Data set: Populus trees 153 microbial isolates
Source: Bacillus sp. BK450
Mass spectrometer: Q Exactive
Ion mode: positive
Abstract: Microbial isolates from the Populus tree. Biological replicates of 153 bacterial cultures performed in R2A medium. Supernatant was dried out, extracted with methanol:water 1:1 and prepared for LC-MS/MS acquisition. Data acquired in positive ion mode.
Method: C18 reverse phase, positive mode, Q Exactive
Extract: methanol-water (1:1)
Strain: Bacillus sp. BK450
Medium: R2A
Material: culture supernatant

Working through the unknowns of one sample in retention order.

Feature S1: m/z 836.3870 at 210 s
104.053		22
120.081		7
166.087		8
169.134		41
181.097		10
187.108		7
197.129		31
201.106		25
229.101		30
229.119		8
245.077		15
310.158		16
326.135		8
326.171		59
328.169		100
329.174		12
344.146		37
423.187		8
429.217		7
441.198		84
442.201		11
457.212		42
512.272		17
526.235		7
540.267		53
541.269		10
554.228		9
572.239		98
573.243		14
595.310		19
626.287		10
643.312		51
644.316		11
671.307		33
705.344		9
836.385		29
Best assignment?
By mass alone: 169.134 C9H17N2O+.

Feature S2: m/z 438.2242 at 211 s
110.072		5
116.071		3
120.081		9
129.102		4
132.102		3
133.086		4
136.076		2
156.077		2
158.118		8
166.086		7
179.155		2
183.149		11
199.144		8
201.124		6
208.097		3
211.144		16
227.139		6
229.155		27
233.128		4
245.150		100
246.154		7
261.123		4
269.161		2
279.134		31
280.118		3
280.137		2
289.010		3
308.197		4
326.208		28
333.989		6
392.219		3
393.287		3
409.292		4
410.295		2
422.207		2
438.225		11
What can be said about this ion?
Ion C21H32N3O7+, likely [M+H]+ of C21H31N3O7; structure open. Confidence 0.72.
Peaks: 110.072 C5H8N3+; 133.086 C6H13O3+; 158.118 C8H16NO2+; 166.086 C9H12NO2+; 183.149 C10H19N2O+; 199.144 C10H19N2O2+; 201.124 C9H17N2O3+; 211.144 C11H19N2O2+; 227.139 C11H19N2O3+; 229.155 C11H21N2O3+; 233.128 C13H17N2O2+; 245.150 C11H21N2O4+; 261.123 C14H17N2O3+; 279.134 C14H19N2O4+; 326.208 C16H28N3O4+; 438.225 precursor

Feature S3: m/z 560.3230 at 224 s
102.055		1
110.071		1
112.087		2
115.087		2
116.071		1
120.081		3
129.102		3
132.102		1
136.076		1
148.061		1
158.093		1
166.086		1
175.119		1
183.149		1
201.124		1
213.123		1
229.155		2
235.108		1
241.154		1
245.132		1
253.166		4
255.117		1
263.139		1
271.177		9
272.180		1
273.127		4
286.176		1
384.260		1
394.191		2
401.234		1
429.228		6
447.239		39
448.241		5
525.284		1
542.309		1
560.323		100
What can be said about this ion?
Ranked ion formulas (unconfirmed): C32H42N5O4+, score 0.18. By mass alone: 115.087 C5H11N2O+.

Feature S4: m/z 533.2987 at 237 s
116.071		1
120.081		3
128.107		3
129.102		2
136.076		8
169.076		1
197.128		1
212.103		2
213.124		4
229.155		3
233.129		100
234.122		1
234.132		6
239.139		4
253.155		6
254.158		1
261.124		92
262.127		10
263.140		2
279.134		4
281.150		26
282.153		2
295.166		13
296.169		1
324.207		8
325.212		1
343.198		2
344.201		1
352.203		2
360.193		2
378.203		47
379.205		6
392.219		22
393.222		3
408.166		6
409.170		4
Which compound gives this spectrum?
Ion C27H41N4O7+, likely [M+H]+ of C27H40N4O7; structure open. This scan alone may not settle the call. Confidence 0.73.
Peaks: 136.076 C8H10NO+; 233.129 C13H17N2O2+; 253.155 C13H21N2O3+; 261.124 C14H17N2O3+; 279.134 C14H19N2O4+; 281.150 C14H21N2O4+; 295.166 C15H23N2O4+; 324.207 C20H26N3O+; 378.203 C19H28N3O5+; 392.219 C20H30N3O5+

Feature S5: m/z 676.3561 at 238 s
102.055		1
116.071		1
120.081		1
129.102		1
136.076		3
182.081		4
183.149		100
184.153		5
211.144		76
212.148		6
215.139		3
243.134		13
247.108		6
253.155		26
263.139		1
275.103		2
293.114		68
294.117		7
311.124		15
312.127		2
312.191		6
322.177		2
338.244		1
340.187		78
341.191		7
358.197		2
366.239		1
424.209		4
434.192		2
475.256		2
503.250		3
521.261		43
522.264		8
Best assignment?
Ion formula probably C33H50N5O10+. Confidence 0.71.
Peaks: 182.081 C9H12NO3+; 183.149 C10H19N2O+; 211.144 C11H19N2O2+; 243.134 C11H19N2O4+; 247.108 C13H15N2O3+; 253.155 C13H21N2O3+; 293.114 C14H17N2O5+; 311.124 C14H19N2O6+; 312.191 C15H26N3O4+; 340.187 C16H26N3O5+; 521.261 C25H37N4O8+

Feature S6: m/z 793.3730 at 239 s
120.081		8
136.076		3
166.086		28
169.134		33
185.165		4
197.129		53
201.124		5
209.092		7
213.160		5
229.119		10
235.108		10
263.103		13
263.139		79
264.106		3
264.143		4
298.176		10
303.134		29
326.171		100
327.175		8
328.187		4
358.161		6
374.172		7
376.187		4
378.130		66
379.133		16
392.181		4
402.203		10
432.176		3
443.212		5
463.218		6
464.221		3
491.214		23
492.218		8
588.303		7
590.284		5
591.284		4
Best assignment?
By mass alone: 169.134 C9H17N2O+.

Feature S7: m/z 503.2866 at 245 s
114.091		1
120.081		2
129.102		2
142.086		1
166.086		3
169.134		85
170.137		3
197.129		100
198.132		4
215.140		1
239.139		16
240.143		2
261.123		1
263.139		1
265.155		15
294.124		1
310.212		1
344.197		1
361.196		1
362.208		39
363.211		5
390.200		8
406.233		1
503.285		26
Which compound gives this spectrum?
Ion formula probably C26H39N4O6+. Confidence 0.64.
Peaks: 169.134 C9H17N2O+; 197.129 C10H17N2O2+; 239.139 C12H19N2O3+; 265.155 C14H21N2O3+; 362.208 C19H28N3O4+; 503.285 precursor

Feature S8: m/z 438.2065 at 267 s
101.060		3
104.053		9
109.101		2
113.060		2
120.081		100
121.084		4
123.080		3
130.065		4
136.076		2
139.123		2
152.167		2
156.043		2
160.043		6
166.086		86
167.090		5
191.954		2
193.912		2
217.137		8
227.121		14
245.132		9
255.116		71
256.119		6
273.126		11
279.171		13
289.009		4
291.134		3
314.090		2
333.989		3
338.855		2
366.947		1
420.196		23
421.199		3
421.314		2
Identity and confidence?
[M+H]+ of C21H31N3O5S; probably N-formyl-methionyl-leucyl-phenylalanine, CSCCC(NC=O)C(=O)NC(CC(C)C)C(=O)NC(Cc1ccccc1)C(=O)O or a near isomer. Confidence 0.79.
Chance of each structure for C21H31N3O5S [M+H]+: N-formyl-methionyl-leucyl-phenylalanine, CSCCC(NC=O)C(=O)NC(CC(C)C)C(=O)NC(Cc1ccccc1)C(=O)O, p=0.79; other, p=0.21
Peaks: 104.053 C4H10NS+; 130.065 C9H8N+; 160.043 C6H10NO2S+; 166.086 C9H12NO2+; 217.137 C10H21N2OS+; 227.121 C11H19N2OS+; 273.126 C12H21N2O3S+; 279.171 C15H23N2O3+; 420.196 C21H30N3O4S+ (H2O lost)

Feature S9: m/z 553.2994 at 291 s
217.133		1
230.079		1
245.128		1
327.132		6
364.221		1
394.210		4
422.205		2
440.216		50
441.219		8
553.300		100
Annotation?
Ion formula probably C28H42N4NaO6+. Confidence 0.83.
Peaks: 327.132 C16H20N2NaO4+; 394.210 C21H29N3NaO3+; 440.216 C22H31N3NaO5+; 553.300 precursor

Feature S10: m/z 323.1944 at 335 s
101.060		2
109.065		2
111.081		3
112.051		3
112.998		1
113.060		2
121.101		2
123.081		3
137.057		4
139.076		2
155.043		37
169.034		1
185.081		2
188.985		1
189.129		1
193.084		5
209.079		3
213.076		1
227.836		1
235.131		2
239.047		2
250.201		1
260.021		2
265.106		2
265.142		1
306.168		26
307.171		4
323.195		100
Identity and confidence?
Ion C15H28N2NaO4+, likely [M+Na]+ of C15H28N2O4; structure open. Confidence 0.73.
Peaks: 101.060 C5H9O2+; 109.065 C7H9O+; 111.081 C7H11O+; 113.060 C6H9O2+; 121.101 C9H13+; 123.081 C8H11O+; 137.057 C6H10NaO2+; 139.076 C8H11O2+; 155.043 C4H8N2NaO3+; 185.081 C9H13O4+; 193.084 C9H14NaO3+; 209.079 C9H14NaO4+; 235.131 C12H20NaO3+ (C3H8N2O lost); 306.168 C15H25NNaO4+ (NH3 lost); 323.195 precursor

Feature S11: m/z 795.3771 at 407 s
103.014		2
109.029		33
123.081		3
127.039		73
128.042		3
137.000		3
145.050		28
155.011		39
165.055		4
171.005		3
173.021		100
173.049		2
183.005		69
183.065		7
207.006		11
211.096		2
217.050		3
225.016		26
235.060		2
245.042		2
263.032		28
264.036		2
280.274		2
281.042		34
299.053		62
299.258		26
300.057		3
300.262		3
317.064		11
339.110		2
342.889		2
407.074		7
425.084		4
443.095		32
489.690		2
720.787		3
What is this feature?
Ion formula probably C33H64O19P+. Confidence 0.54.
Peaks: 109.029 C6H5O2+; 127.039 C6H7O3+; 145.050 C6H9O4+; 155.011 C3H8O5P+; 173.021 C3H10O6P+; 183.005 C4H8O6P+; 183.065 C9H11O4+; 207.006 C6H8O6P+; 225.016 C6H10O7P+; 263.032 C9H12O7P+; 281.042 C9H14O8P+; 299.053 C9H16O9P+; 299.258 C18H35O3+; 317.064 C9H18O10P+; 407.074 C15H20O11P+; 425.084 C15H22O12P+

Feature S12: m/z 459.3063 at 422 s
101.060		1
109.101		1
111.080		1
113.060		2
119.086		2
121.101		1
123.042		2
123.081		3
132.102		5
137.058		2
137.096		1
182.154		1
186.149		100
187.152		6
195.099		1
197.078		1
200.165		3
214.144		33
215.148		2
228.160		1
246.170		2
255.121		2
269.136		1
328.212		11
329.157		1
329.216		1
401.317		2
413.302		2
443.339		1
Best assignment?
Ion C23H43N2O7+, likely [M+H]+ of C23H42N2O7; structure open. Confidence 0.80.
Chance of each structure for C23H42N2O7 [M+H]+: Subenniatin B, CCC(C)C(C(=O)OC(C(=O)N(C)C(C(=O)O)C(C)C)C(C)C)N(C)C(=O)C(O)C(C)C, p=0.15; CCC(C)C(OC(=O)C(NC(=O)C(C)O)C(C)C)C(=O)NC(C(=O)OC(C)(C)C)C(C)C, p=0.03; other, p=0.82
Peaks: 132.102 C6H14NO2+; 186.149 C10H20NO2+; 214.144 C11H20NO3+; 328.212 C17H30NO5+

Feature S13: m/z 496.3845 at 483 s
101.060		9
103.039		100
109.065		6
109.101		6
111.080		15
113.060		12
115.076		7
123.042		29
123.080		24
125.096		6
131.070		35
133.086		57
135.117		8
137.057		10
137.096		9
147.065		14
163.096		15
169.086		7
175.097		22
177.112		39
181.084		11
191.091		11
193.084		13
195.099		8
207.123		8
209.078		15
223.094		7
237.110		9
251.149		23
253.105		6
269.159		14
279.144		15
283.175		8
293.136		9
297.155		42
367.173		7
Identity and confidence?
Ion C25H54NO8+, likely [M+NH4]+ of C25H50O8; structure open. Confidence 0.88.
Peaks: 101.060 C5H9O2+; 103.039 C4H7O3+; 109.065 C7H9O+; 109.101 C8H13+; 111.080 C7H11O+; 113.060 C6H9O2+; 115.076 C6H11O2+; 123.080 C8H11O+; 125.096 C8H13O+; 131.070 C6H11O3+; 133.086 C6H13O3+; 135.117 C10H15+; 137.096 C9H13O+; 147.065 C6H11O4+; 163.096 C7H15O4+; 169.086 C9H13O3+; 175.097 C8H15O4+; 177.112 C8H17O4+; 191.091 C8H15O5+; 207.123 C9H19O5+; 251.149 C11H23O6+; 269.159 C11H25O7+; 283.175 C12H27O7+; 297.155 C12H25O8+

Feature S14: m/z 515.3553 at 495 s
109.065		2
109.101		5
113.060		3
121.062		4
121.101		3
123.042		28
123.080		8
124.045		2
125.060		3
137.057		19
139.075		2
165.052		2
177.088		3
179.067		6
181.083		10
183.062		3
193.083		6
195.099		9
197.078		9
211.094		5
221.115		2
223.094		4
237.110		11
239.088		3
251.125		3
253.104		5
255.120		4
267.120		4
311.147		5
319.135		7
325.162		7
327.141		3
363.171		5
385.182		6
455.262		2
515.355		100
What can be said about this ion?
Ion C26H52NaO8+, likely [M+Na]+ of C26H52O8; structure open. This ion alone may not settle the call. Confidence 0.78.
Peaks: 109.065 C7H9O+; 109.101 C8H13+; 113.060 C6H9O2+; 121.062 C6H10NaO+; 121.101 C9H13+; 123.042 C5H8NaO2+; 123.080 C8H11O+; 125.060 C7H9O2+; 137.057 C6H10NaO2+; 139.075 C8H11O2+; 181.083 C8H14NaO3+; 183.062 C7H12NaO4+; 195.099 C9H16NaO3+; 197.078 C8H14NaO4+; 211.094 C9H16NaO4+; 255.120 C11H20NaO5+; 319.135 C12H24NaO8+; 515.355 precursor
